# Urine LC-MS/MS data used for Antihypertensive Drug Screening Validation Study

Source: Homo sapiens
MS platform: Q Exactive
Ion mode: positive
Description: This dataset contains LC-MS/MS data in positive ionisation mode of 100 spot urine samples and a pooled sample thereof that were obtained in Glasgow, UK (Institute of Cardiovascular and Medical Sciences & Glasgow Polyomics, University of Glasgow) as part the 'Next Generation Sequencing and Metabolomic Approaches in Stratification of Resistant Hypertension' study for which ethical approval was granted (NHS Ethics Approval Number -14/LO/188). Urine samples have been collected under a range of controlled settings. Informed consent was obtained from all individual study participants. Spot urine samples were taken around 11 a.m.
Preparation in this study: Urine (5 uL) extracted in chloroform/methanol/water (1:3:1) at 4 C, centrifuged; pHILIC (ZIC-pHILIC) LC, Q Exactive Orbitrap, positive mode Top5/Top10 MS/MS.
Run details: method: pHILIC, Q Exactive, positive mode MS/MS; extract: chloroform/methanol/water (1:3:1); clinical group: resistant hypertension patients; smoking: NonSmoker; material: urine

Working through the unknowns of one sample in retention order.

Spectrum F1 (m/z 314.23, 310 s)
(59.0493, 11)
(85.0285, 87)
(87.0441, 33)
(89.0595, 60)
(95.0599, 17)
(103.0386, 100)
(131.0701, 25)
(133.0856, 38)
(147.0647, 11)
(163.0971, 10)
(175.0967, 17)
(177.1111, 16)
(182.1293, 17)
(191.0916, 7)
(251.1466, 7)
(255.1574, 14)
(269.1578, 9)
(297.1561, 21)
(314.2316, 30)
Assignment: By mass alone: 133.0856 C6H13O3+, 103.0386 C4H7O3+, 95.0599 C5H7N2+, 89.0595 C4H9O2+, 87.0441 C4H7O2+, 85.0285 C4H5O2+, 59.0493 C3H7O+. Possible markers: 133.0856 (polyethylene glycol unit), 89.0595 (polyethylene glycol unit). No confident formula. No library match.

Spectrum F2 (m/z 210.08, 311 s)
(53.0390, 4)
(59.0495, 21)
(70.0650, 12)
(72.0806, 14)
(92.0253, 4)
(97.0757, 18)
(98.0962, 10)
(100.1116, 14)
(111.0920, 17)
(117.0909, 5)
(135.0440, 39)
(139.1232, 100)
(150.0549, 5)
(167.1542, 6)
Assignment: By mass alone: 117.0909 C6H13O2+, 100.1116 C6H14N+, 98.0962 C6H12N+, 97.0757 C5H9N2+, 72.0806 C4H10N+, 70.0650 C4H8N+, 59.0495 C3H7O+. No confident formula. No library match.

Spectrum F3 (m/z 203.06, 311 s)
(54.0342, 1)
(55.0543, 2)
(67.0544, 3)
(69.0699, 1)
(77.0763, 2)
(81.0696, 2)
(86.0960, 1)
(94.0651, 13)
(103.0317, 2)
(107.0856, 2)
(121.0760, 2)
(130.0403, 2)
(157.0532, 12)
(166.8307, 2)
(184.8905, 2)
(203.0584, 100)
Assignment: By mass alone: 121.0760 C7H9N2+, 94.0651 C6H8N+, 69.0699 C5H9+, 67.0544 C5H7+, 55.0543 C4H7+, 54.0342 C3H4N+. No confident formula. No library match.

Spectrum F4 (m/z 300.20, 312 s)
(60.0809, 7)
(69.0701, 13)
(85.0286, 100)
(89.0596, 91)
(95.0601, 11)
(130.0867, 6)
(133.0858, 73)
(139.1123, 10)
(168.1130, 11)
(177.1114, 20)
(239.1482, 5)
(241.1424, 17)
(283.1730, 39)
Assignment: By mass alone: 139.1123 C9H15O+, 130.0867 C6H12NO2+, 95.0601 C5H7N2+, 89.0596 C4H9O2+, 85.0286 C4H5O2+, 69.0701 C5H9+, 60.0809 C3H10N+. Possible markers: 89.0596 (polyethylene glycol unit), 85.0286 (the acylcarnitine marker). No confident formula. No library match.

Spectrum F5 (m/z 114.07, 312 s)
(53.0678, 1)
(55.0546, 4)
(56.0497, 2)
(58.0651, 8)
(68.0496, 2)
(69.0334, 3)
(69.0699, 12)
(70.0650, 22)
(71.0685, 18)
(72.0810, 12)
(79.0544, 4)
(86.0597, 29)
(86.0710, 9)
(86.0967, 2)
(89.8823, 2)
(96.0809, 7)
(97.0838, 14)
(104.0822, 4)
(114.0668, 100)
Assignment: No confident formula. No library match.

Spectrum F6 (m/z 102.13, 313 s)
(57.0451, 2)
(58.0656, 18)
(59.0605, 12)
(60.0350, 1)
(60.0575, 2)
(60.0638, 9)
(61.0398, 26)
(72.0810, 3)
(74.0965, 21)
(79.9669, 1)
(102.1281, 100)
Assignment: By mass alone: 58.0656 C3H8N+. No confident formula. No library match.

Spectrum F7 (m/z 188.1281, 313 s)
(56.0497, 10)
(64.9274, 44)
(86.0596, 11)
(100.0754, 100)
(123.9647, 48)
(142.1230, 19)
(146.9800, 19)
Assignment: By mass alone: 142.1230 C8H16NO+, 100.0754 C5H10NO+, 86.0596 C4H8NO+, 56.0497 C3H6N+. No confident formula. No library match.

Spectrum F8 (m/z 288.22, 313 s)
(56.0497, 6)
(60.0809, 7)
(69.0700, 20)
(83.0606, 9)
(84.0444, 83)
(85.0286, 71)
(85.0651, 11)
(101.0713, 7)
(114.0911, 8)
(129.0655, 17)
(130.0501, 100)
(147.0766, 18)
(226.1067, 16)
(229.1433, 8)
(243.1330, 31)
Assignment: By mass alone: 85.0651 C5H9O+, 85.0286 C4H5O2+, 84.0444 C4H6NO+, 83.0606 C4H7N2+, 69.0700 C5H9+, 60.0809 C3H10N+, 56.0497 C3H6N+. Possible markers: 85.0286 (the acylcarnitine marker), 84.0444 (glutamate or glutamine fragment). No confident formula. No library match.

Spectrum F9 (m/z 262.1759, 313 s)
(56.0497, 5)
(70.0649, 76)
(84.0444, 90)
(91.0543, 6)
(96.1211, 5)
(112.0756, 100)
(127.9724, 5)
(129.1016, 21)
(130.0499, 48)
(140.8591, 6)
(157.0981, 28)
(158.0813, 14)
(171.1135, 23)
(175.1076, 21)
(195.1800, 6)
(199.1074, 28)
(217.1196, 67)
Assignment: By mass alone: 158.0813 C7H12NO3+, 130.0499 C5H8NO3+, 112.0756 C6H10NO+, 84.0444 C4H6NO+, 70.0649 C4H8N+. Possible markers: 84.0444 (glutamate or glutamine fragment), 70.0649 (proline immonium). No confident formula. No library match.

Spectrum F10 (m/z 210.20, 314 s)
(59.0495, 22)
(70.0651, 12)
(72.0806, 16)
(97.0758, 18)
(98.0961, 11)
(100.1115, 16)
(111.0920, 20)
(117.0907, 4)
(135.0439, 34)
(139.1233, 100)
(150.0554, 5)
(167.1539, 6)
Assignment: No confident formula. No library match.

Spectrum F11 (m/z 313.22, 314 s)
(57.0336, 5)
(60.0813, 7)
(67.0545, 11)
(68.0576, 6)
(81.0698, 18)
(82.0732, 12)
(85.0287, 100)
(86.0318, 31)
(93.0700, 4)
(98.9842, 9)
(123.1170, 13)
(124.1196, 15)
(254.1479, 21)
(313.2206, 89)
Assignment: By mass alone: 123.1170 C9H15+, 85.0287 C4H5O2+, 81.0698 C6H9+, 67.0545 C5H7+, 60.0813 C3H10N+, 57.0336 C3H5O+. Possible markers: 85.0287 (the acylcarnitine marker). No confident formula. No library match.

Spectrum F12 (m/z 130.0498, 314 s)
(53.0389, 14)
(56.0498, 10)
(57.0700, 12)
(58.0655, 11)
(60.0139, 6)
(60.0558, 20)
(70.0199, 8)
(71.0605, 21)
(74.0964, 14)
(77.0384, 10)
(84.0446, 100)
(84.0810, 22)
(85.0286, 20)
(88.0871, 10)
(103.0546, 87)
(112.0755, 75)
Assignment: By mass alone: 85.0286 C4H5O2+, 84.0446 C4H6NO+, 77.0384 C6H5+, 58.0655 C3H8N+, 56.0498 C3H6N+, 53.0389 C4H5+. Possible markers: 84.0446 (glutamate or glutamine fragment). No confident formula. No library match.

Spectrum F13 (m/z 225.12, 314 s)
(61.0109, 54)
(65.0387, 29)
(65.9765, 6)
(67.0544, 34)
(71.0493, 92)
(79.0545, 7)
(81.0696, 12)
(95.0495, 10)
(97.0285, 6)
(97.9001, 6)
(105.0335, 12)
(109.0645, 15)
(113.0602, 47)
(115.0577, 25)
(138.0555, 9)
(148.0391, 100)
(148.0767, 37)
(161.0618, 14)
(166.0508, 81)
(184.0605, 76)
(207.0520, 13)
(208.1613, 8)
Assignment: By mass alone: 113.0602 C6H9O2+, 81.0696 C6H9+, 71.0493 C4H7O+, 67.0544 C5H7+. No confident formula. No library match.

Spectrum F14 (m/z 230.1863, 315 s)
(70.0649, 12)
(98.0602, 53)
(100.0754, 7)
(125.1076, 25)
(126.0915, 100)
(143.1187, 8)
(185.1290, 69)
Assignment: By mass alone: 126.0915 C7H12NO+, 125.1076 C7H13N2+, 100.0754 C5H10NO+, 98.0602 C5H8NO+, 70.0649 C4H8N+. No confident formula. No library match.

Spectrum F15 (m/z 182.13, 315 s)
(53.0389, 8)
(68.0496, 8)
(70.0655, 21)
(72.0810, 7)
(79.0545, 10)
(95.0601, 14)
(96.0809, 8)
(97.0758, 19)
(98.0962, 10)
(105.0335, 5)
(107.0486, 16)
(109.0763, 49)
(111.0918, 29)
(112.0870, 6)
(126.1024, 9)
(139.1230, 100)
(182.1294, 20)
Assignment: By mass alone: 139.1230 C8H15N2+, 126.1024 C6H12N3+, 112.0870 C5H10N3+, 111.0918 C6H11N2+, 109.0763 C6H9N2+, 98.0962 C6H12N+, 97.0758 C5H9N2+, 96.0809 C6H10N+, 95.0601 C5H7N2+, 79.0545 C6H7+, 72.0810 C4H10N+, 70.0655 C4H8N+, 68.0496 C4H6N+, 53.0389 C4H5+. Possible markers: 70.0655 (proline immonium). No confident formula. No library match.

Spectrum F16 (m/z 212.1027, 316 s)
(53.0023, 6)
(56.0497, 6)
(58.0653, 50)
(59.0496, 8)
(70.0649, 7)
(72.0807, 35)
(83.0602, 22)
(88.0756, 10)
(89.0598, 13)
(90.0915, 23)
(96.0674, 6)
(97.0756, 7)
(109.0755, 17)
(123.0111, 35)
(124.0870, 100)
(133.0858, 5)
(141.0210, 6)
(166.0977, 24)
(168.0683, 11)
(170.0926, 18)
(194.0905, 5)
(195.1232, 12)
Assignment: By mass alone: 170.0926 C7H12N3O2+, 166.0977 C8H12N3O+, 124.0870 C6H10N3+, 97.0756 C5H9N2+, 90.0915 C4H12NO+, 89.0598 C4H9O2+, 88.0756 C4H10NO+, 83.0602 C4H7N2+, 72.0807 C4H10N+, 70.0649 C4H8N+, 59.0496 C3H7O+, 58.0653 C3H8N+, 56.0497 C3H6N+. No confident formula. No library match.

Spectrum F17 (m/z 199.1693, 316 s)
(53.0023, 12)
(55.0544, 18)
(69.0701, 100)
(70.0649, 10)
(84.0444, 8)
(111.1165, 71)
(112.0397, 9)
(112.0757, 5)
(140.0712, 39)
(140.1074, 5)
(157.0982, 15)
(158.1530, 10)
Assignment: By mass alone: 111.1165 C8H15+, 69.0701 C5H9+, 55.0544 C4H7+. No confident formula. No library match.

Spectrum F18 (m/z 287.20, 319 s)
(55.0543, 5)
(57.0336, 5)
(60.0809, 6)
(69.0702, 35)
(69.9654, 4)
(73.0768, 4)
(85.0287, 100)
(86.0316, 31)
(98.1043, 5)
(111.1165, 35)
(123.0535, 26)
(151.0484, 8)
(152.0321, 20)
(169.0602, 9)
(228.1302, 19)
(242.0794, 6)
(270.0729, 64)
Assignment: By mass alone: 111.1165 C8H15+, 85.0287 C4H5O2+, 69.0702 C5H9+, 60.0809 C3H10N+, 55.0543 C4H7+. Possible markers: 85.0287 (the acylcarnitine marker). No confident formula. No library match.

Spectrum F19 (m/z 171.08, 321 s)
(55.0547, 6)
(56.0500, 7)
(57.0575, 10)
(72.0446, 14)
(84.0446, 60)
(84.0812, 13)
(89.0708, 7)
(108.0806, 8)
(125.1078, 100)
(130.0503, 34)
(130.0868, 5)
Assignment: By mass alone: 108.0806 C7H10N+, 55.0547 C4H7+. No confident formula. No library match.

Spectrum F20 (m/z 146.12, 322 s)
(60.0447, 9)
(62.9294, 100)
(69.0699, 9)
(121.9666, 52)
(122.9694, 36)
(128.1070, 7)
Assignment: No confident formula. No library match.

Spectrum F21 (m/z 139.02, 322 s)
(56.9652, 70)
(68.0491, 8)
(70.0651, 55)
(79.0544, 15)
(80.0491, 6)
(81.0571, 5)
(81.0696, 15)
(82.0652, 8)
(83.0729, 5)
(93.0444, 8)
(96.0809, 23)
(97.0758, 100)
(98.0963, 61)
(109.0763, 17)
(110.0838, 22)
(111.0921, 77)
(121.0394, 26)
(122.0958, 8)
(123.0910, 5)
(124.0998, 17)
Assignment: By mass alone: 93.0444 C5H5N2+, 79.0544 C6H7+. No confident formula. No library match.

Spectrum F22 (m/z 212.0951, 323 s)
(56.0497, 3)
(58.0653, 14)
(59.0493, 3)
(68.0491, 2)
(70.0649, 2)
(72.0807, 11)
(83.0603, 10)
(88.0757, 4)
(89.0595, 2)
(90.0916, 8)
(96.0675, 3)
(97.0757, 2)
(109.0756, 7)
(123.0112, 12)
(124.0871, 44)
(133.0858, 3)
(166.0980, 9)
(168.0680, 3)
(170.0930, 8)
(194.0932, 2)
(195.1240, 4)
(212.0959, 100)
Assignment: By mass alone: 133.0858 C6H13O3+, 124.0871 C6H10N3+, 109.0756 C6H9N2+, 97.0757 C5H9N2+, 90.0916 C4H12NO+, 89.0595 C4H9O2+, 88.0757 C4H10NO+, 83.0603 C4H7N2+, 72.0807 C4H10N+, 59.0493 C3H7O+, 58.0653 C3H8N+, 56.0497 C3H6N+. No confident formula. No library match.
